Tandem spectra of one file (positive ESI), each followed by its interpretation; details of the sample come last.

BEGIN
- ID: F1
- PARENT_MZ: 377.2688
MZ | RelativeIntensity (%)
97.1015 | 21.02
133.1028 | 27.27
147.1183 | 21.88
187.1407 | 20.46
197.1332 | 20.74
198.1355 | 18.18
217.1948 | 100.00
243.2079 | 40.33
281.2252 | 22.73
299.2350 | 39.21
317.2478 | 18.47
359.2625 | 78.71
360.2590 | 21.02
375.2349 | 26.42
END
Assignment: The ion is C23H37O4+. tR 5.7 min.

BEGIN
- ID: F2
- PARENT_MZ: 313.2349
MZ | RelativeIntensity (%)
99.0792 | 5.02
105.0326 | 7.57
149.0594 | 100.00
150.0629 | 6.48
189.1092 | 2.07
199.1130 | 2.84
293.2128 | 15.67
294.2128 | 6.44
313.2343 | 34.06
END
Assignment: The ion is C16H34NaO4+. Another ion of the same compound would help confirm this. tR 5.5 min.

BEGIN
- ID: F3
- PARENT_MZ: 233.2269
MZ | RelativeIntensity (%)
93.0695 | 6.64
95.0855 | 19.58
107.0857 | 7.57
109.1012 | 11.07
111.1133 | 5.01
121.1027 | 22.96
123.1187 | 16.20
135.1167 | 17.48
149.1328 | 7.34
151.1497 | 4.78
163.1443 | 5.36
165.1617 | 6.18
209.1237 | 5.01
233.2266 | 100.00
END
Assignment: The ion is C17H29+. This scan alone may not settle the call. tR 5.7 min.

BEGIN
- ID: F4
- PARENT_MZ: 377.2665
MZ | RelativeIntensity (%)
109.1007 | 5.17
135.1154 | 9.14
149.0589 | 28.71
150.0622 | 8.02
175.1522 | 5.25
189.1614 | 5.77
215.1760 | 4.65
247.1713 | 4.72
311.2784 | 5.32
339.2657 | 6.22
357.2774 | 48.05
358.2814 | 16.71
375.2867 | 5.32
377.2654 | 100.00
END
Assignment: By mass alone: 109.1007 C8H13+. tR 5.4 min.

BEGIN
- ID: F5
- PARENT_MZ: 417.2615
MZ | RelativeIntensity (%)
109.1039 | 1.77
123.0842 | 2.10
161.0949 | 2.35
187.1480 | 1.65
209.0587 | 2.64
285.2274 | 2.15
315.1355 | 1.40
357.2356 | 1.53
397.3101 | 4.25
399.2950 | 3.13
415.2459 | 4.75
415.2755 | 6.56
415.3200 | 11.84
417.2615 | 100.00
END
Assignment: Best ion formula, uncertain: C23H38NaO5+. This scan alone may not settle the call. tR 5.7 min.

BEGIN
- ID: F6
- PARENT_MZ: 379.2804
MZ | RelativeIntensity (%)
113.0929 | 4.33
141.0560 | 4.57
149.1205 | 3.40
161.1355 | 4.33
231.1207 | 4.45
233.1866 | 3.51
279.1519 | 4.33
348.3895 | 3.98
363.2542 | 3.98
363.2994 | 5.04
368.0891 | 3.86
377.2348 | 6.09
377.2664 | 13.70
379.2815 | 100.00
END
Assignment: No annotation. tR 5.2 min.

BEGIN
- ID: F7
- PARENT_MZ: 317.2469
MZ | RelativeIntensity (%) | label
81.0347 | 28.52 | 
95.0889 | 4.86 | 
97.1004 | 3.22 | 
105.0335 | 16.77 | C7H5O+
123.1173 | 5.73 | C9H15+
149.0597 | 100.00 | C9H9O2+
149.1335 | 4.26 | 
150.0622 | 24.15 | 
179.1504 | 3.33 | 
193.1155 | 3.49 | 
205.1985 | 5.95 | 
279.2307 | 7.10 | C18H31O2+ (loss of C3H2)
299.2337 | 5.13 | 
317.2502 | 23.82 | C21H33O2+ (precursor)
END
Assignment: The ion is C21H33O2+. This scan alone may not settle the call. Estimated probability 0.95. tR 5.6 min.

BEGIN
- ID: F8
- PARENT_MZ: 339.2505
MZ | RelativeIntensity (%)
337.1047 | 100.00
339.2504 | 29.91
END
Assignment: Best ion formula, uncertain: C18H36NaO4+. Much of the strong signal is not assigned to this ion. tR 5.5 min.

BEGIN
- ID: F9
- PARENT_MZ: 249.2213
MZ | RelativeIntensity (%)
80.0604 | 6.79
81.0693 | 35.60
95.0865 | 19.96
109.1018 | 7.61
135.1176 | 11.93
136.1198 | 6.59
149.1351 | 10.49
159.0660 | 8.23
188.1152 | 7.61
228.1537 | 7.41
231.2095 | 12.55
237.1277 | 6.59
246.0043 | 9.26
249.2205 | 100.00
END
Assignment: The ion is C17H29O+. tR 5.6 min.

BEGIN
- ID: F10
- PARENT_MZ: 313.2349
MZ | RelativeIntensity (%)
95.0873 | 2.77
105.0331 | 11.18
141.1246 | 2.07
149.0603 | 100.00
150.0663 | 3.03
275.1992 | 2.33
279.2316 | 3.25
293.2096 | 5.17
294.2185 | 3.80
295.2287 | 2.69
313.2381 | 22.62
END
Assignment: The ion is C16H34NaO4+. Another ion of the same compound would help confirm this. tR 5.5 min.

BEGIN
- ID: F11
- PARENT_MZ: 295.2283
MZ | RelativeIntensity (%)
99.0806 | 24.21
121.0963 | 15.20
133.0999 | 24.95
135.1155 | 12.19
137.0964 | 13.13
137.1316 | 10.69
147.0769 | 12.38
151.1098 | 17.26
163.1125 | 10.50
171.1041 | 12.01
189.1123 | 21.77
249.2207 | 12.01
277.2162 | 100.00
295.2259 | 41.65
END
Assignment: By mass alone: 137.0964 C9H13O+, 99.0806 C6H11O+. tR 5.2 min.

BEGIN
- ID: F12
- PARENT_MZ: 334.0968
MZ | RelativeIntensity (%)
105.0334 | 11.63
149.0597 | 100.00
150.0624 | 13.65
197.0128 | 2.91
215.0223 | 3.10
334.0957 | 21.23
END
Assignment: No confident match or formula. tR 5.3 min.

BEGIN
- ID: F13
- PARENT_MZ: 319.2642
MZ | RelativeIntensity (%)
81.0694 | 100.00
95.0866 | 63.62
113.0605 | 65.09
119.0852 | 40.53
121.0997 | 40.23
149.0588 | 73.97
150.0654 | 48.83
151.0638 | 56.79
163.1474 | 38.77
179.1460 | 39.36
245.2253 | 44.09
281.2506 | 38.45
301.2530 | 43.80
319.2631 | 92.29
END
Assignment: Best ion formula, uncertain: C21H35O2+. Another ion of the same compound would help confirm this. tR 5.3 min.

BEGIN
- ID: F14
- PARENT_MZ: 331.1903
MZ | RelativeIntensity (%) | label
105.0332 | 4.39 | C7H5O+
149.0594 | 100.00 | C9H9O2+
150.0635 | 6.02 | 
215.1080 | 8.55 | 
225.1291 | 2.40 | 
243.1377 | 2.70 | 
267.1734 | 4.49 | C19H23O+ (loss of CH2O2 + H2O)
285.1844 | 13.94 | C19H25O2+ (loss of CH2O2)
286.1941 | 2.15 | 
303.1933 | 3.26 | 
331.1901 | 12.88 | C20H27O4+ (precursor)
END
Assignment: Tentatively Carnosol, CC(C)c1cc2c(c(O)c1O)C13CCCC(C)(C)C1CC2OC3=O (C20H26O4, [M+H]+). Estimated probability 0.59. tR 5.4 min.
Chance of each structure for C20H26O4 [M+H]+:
- Carnosol, CC(C)c1cc2c(c(O)c1O)C13CCCC(C)(C)C1CC2OC3=O (0.59)
- CC(C)c1cc(O)c2c(c1O)C1CC3C(C)(C)CCCC23C(=O)O1 (0.13)
- CC(C)C1=CC(=O)C2=C(CCC3C(C)(C(=O)O)CCCC23C)C1=O (0.06)
- CC(C)c1c(O)cc2c(c1O)C1CC3C(C)(C)CCCC23C(=O)O1 (0.05)
- something else (0.17)

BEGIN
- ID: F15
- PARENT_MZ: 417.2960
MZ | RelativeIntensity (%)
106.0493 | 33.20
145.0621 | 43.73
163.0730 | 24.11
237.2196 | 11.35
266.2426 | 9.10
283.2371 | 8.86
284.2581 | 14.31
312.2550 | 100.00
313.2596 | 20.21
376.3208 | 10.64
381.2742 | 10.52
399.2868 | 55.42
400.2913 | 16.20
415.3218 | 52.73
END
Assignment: Best ion formula, uncertain: C21H41N2O6+. This scan alone may not settle the call. tR 5.6 min.

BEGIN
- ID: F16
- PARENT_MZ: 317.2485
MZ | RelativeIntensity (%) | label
81.0710 | 16.04 | 
83.0846 | 15.71 | C6H11+
95.0859 | 10.02 | C7H11+
97.1008 | 10.53 | C7H13+
105.0339 | 11.66 | C7H5O+
149.0593 | 100.00 | C9H9O2+
150.0621 | 15.53 | 
151.1104 | 10.30 | 
155.1428 | 14.16 | C10H19O+
245.2283 | 18.25 | 
263.2335 | 14.44 | 
281.2486 | 32.03 | 
299.2576 | 37.62 | 
317.2448 | 12.79 | C21H33O2+ (precursor)
END
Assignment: The ion is C21H33O2+. This scan alone may not settle the call. Estimated probability 0.92. tR 5.5 min.

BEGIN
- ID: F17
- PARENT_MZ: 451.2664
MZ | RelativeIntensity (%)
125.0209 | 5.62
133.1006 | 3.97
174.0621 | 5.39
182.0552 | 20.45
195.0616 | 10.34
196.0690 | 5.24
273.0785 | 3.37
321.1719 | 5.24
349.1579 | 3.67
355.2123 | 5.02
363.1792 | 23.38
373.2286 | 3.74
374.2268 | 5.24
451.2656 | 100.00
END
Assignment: By mass alone: 133.1006 C10H13+. tR 5.5 min.

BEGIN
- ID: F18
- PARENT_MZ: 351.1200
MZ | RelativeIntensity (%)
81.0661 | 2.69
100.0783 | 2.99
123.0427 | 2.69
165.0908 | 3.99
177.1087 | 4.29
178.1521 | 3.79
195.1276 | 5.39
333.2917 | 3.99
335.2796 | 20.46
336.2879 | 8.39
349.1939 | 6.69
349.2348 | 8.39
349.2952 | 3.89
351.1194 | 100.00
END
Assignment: The ion is C19H20NaO5+. Another ion of the same compound would help confirm this. tR 5.6 min.

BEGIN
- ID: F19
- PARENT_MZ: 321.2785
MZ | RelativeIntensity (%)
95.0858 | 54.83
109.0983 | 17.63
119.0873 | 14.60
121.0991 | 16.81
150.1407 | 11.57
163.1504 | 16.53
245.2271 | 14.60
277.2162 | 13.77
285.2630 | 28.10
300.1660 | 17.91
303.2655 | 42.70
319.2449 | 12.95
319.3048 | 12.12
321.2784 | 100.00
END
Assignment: Tentatively pregnanediol, CC(O)C1CCC2C3CCC4CC(O)CCC4(C)C3CCC12C (C21H36O2, [M+H]+). tR 5.2 min.

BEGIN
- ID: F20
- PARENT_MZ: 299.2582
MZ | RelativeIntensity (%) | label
81.0697 | 31.47 | C6H9+
95.0860 | 20.36 | C7H11+
97.1014 | 18.26 | C7H13+
111.1168 | 18.68 | C8H15+
123.1170 | 18.54 | C9H15+
125.1303 | 13.34 | 
137.0951 | 18.82 | C9H13O+
141.1272 | 26.68 | C9H17O+
245.2291 | 19.52 | 
253.2544 | 28.52 | 
263.2372 | 31.32 | C18H31O+ (loss of 2 H2O)
264.2378 | 16.15 | 
281.2440 | 31.74 | 
299.2574 | 100.00 | C18H35O3+ (precursor)
END
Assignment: The ion is C18H35O3+. This scan alone may not settle the call. Estimated probability 0.98. tR 5.5 min.
Chance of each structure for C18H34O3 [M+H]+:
- FA 18:1+1O, CCCCCCCCC1OC1CCCCCCCC(=O)O (0.23)
- 10-Oxooctadecanoic acid, CCCCCCCCC(=O)CCCCCCCCC(=O)O (0.04)
- something else (0.73)

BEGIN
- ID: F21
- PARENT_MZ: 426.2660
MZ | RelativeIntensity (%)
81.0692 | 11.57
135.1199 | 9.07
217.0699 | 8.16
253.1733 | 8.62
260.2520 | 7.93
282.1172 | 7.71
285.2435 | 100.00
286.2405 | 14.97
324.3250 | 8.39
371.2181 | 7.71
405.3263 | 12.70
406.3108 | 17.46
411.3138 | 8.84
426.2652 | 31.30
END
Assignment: By mass alone: 81.0692 C6H9+. tR 5.2 min.

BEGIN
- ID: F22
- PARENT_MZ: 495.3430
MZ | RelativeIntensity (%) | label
105.0314 | 3.70 | 
141.0654 | 41.75 | C6H9N2O2+
149.0608 | 3.53 | 
290.2835 | 4.30 | C20H36N+
334.1036 | 2.92 | 
334.2734 | 8.61 | C21H36NO2+
335.1073 | 2.92 | 
336.2847 | 3.37 | 
337.2845 | 2.76 | C20H37N2O2+
393.3181 | 5.35 | 
467.2642 | 2.76 | 
475.1076 | 2.70 | 
492.2163 | 2.59 | 
495.3424 | 100.00 | C27H47N2O6+ (precursor)
END
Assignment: Best ion formula, uncertain: C27H47N2O6+. Estimated probability 0.66. tR 5.4 min.

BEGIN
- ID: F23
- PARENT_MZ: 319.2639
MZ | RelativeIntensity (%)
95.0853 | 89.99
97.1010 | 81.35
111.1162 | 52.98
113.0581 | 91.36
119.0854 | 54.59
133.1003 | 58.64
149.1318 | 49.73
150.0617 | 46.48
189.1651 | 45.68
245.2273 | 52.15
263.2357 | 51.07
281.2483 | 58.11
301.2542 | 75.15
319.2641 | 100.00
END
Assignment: Best ion formula, uncertain: C21H35O2+. This scan alone may not settle the call. tR 5.4 min.

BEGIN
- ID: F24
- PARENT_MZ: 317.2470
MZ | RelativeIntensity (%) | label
81.0340 | 24.82 | C5H5O+
81.0707 | 6.76 | C6H9+
95.0501 | 6.37 | 
95.0853 | 7.39 | C7H11+
105.0333 | 10.74 | C7H5O+
109.0990 | 4.88 | 
121.1018 | 5.07 | C9H13+
123.1164 | 5.27 | C9H15+
135.1180 | 4.72 | 
145.1015 | 4.92 | C11H13+
149.0594 | 100.00 | C9H9O2+
150.0616 | 20.92 | 
205.1939 | 7.04 | C15H25+
317.2489 | 22.25 | 
END
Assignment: C21H33O2+; most likely C21H32O2 as [M+H]+. No structure assigned. Estimated probability 0.70. tR 5.6 min.

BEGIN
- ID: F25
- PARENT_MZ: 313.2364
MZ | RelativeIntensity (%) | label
105.0330 | 10.25 | C7H5O+
149.0595 | 100.00 | C9H9O2+
247.2057 | 2.04 | 
275.2040 | 2.28 | 
293.2090 | 11.43 | 
294.2097 | 2.75 | 
313.2358 | 38.50 | C18H33O4+ (precursor)
END
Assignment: Best ion formula, uncertain: C18H33O4+. This scan alone may not settle the call. Estimated probability 0.84. tR 5.5 min.

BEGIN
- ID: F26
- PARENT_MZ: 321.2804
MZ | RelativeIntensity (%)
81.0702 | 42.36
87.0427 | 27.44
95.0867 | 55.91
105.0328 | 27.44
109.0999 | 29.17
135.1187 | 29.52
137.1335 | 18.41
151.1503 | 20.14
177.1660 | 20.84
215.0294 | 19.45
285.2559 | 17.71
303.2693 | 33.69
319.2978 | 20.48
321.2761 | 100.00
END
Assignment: Mass differences fit H2O to 303.2693. By mass alone: 81.0702 C6H9+. tR 5.2 min.

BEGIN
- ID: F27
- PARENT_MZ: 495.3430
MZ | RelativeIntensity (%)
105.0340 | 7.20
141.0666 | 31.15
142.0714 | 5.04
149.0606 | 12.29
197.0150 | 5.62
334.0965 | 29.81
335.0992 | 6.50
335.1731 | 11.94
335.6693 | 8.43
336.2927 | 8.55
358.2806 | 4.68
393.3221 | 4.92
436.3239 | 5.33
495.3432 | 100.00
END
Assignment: Best ion formula, uncertain: C27H47N2O6+. This scan alone may not settle the call. tR 5.3 min.

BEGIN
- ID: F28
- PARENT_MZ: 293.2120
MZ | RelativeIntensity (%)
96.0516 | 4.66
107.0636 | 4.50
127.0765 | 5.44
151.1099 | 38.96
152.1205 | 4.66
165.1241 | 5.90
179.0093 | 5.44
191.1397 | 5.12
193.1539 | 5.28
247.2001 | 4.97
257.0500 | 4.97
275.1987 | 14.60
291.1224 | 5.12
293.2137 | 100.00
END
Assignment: Not annotated. tR 5.5 min.

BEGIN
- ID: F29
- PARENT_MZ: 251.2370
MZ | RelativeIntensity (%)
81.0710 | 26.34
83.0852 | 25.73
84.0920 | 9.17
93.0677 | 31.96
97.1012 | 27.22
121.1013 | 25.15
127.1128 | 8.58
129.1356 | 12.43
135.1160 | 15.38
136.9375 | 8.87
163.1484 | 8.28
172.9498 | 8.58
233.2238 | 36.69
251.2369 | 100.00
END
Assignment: Best ion formula, uncertain: C17H31O+. tR 5.7 min.

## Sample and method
Sample origin: Homo sapiens
MS platform: maXis
Study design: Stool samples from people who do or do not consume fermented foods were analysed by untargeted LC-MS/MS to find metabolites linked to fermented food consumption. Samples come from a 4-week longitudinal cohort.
Material: feces
Dataset: Danone fermentation study
